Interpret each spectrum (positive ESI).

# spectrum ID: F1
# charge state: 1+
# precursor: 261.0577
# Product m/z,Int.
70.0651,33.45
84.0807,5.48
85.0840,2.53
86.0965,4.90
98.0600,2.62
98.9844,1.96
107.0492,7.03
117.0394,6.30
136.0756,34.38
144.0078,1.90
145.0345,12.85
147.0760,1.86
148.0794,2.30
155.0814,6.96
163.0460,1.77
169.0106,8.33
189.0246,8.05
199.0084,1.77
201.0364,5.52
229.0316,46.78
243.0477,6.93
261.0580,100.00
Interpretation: Precursor loses H2O to 243.0477, CH4O to 229.0316, C2H4O2 to 201.0364. Small ions: 107.0492 C7H7O+, 98.0600 C5H8NO+, 70.0651 C4H8N+. Commonly read as 70.0651 (proline immonium), though other structures fit. tR 1.3 min.

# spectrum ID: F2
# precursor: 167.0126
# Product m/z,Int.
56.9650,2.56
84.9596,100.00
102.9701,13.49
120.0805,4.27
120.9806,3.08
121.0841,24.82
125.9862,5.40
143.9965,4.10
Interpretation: Reads as inorganic or metal-containing ion. A better scan would help confirm this. tR 1.3 min.

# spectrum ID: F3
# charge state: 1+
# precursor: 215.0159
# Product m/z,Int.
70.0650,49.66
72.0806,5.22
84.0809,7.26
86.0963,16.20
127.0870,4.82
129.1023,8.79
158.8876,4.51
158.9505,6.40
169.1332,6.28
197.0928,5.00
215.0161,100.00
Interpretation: No annotation. tR 1.4 min.

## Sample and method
Species: Nicotiana benthamiana
MS platform: Q Exactive
Study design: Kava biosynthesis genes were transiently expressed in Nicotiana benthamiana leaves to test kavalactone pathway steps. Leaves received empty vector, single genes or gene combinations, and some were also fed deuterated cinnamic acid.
Sample metadata: genotype: empty vector control
Study: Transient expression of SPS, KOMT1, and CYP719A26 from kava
